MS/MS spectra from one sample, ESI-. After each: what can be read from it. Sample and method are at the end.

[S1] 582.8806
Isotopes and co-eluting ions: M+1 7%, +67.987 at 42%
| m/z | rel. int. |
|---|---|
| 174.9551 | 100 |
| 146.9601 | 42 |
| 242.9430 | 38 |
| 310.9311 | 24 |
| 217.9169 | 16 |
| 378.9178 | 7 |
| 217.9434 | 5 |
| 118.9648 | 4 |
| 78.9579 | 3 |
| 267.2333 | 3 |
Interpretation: Likely inorganic or metal-containing ion. RT 11.5 min. CE 40.

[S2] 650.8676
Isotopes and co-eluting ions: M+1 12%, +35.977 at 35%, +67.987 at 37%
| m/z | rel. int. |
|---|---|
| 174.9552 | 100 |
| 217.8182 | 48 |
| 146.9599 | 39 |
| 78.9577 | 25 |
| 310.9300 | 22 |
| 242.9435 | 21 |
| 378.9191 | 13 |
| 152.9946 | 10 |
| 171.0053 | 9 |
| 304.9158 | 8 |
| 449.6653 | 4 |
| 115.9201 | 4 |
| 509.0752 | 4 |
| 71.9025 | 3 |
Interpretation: Likely inorganic or metal-containing ion. RT 11.5 min. CE 40.

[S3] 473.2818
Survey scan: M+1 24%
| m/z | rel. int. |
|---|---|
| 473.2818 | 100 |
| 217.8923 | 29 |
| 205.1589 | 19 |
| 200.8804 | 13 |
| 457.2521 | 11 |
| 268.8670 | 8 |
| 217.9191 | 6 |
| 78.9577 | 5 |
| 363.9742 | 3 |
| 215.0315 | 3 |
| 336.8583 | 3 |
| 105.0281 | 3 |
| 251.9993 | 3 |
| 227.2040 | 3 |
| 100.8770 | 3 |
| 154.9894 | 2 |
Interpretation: Ion formula C28H42O4P-; adduct and structure open. This scan alone may not settle the call. RT 11.5 min. CE 40.

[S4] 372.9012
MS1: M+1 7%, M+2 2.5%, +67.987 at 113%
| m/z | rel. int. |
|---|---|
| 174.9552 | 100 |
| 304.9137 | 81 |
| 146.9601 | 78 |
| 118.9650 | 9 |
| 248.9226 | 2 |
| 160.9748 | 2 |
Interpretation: Likely inorganic or metal-containing ion. RT 11.5 min. CE 40.

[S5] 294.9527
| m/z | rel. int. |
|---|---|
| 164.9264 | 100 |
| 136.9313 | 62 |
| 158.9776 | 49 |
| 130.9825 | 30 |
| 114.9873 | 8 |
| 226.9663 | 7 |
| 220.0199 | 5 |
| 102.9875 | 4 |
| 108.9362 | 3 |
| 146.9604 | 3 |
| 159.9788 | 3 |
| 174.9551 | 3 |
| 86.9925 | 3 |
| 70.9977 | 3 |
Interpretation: Likely inorganic or metal-containing ion. The spectrum may be mixed. RT 11.5 min. CE 40.

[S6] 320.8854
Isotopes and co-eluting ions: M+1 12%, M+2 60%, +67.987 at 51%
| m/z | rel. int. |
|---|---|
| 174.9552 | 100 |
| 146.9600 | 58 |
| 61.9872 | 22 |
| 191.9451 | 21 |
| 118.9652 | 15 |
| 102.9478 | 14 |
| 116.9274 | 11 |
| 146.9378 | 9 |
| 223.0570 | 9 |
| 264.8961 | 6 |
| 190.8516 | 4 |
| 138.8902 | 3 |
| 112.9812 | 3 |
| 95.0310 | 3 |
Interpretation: Likely inorganic or metal-containing ion. RT 11.5 min. CE 40.

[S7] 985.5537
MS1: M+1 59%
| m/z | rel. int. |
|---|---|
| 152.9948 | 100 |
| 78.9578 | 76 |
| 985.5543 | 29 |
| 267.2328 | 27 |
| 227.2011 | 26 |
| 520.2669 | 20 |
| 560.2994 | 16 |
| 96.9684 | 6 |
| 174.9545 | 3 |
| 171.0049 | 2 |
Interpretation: Ion C46H87N2O16P2-, likely [2M-H]- of C23H44NO8P; structure open. This ion alone may not settle the call. RT 11.5 min. CE 40.
Peak formulas, by exact mass: 985.5543 precursor; 560.2994 C27H47NO9P-; 267.2328 C17H31O2-; 227.2011 C14H27O2-; 152.9948 C3H6O5P-; 96.9684 H2O4P-; 78.9578 O3P-

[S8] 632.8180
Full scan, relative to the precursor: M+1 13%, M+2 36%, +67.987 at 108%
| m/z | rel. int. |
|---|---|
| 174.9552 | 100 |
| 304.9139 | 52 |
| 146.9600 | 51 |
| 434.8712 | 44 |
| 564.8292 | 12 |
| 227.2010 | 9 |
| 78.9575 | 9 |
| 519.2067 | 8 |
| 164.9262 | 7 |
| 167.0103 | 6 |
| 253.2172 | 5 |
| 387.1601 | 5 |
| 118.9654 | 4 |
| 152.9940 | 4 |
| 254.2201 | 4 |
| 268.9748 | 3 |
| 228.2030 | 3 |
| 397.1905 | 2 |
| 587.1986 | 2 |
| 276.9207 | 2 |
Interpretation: Likely inorganic or metal-containing ion. RT 11.5 min. CE 40.

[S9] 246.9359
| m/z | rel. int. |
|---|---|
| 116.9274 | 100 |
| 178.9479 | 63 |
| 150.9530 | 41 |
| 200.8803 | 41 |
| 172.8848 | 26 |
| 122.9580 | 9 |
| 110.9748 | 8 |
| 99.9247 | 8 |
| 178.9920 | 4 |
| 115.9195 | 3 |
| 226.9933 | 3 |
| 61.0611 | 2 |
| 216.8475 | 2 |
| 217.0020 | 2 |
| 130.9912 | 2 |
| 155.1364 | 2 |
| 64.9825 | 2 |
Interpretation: Likely inorganic or metal-containing ion. The spectrum may be mixed. RT 11.5 min. CE 40.

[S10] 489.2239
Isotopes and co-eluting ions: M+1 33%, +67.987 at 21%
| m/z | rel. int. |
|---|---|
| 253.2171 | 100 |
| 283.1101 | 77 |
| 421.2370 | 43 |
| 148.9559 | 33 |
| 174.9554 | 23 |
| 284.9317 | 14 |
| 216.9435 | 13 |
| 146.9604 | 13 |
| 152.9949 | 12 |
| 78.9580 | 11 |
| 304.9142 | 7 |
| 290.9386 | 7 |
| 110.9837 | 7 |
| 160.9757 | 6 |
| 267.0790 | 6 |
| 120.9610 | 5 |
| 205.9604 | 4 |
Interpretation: A weak lead: LPA 17:1, C20H39O7P, [M-H+HCOONa]-. This ion alone may not settle the call. RT 11.5 min. CE 40.
Peak formulas, by exact mass: 253.2171 C16H29O2-; 78.9580 O3P-

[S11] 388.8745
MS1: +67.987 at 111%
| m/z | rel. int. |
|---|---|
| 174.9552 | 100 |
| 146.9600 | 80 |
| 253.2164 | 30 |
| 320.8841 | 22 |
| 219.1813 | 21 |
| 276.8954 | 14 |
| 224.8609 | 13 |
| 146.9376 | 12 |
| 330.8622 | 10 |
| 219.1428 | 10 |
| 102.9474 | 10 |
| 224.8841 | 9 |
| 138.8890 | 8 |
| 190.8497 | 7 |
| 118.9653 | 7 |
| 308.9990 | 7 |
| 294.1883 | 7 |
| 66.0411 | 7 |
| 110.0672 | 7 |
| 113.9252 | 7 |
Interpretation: Likely inorganic or metal-containing ion. RT 11.5 min. CE 40.

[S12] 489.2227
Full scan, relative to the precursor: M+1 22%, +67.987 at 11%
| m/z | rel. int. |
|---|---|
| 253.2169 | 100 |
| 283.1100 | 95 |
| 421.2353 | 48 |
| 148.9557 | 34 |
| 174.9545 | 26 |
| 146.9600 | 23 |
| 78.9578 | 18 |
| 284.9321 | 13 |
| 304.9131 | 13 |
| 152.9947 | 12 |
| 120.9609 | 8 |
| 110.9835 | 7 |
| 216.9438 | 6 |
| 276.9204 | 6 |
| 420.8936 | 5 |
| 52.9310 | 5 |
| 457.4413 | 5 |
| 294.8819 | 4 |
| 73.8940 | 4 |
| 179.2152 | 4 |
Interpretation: A weak lead: LPA 17:1, C20H39O7P, [M-H+HCOONa]-. This ion alone may not settle the call. RT 11.6 min. CE 40.
Peak formulas, by exact mass: 421.2353 C20H38O7P- loss of CHNaO2; 253.2169 C16H29O2-; 78.9578 O3P-

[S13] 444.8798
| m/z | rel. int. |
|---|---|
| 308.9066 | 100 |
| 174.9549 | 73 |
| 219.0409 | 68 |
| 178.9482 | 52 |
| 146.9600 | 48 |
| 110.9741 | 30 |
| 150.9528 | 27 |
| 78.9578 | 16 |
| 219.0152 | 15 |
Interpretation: Likely inorganic or metal-containing ion. The spectrum may be mixed. RT 11.6 min. CE 40.

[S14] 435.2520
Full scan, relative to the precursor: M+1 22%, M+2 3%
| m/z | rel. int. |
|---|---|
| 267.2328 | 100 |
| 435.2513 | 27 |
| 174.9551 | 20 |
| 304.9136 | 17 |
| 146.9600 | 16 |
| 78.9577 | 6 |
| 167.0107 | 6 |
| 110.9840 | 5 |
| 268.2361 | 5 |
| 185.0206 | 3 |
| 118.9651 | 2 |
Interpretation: Ion C21H40O7P-, likely [M-H]- of C21H41O7P; structure open. Likely class: Glycerophospholipids. RT 11.6 min. CE 40.
Peak formulas, by exact mass: 435.2513 precursor; 267.2328 C17H31O2- loss of C4H9O5P; 167.0107 C4H8O5P-; 110.9840 CH4O4P-; 78.9577 O3P-
Candidates for C21H41O7P [M-H]-, with the chance of each: 0.15 CCCCCCCC=CCCCCCCCC(=O)OCC(O)COP(=O)(O)OC (in silico); 0.85 none of these

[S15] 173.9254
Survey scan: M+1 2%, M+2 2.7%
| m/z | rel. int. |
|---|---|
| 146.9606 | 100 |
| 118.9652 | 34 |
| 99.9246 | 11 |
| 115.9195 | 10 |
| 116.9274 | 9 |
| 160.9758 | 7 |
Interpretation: Likely inorganic or metal-containing ion. RT 11.6 min. CE 40.

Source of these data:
Species: Edwardsiella tarda
Acquired on: Agilent 6470A
Strain: ATCC 15947
Material: Bacterial cells
Medium: M9 minimal medium
Time: 5 h
Treatment: control (no arginine)
Run details: chromatography: Normal phase; Agilent ZORBAX Eclipse Plus C18 (100 x 2.1 mm, 3.5 µm)
Dataset: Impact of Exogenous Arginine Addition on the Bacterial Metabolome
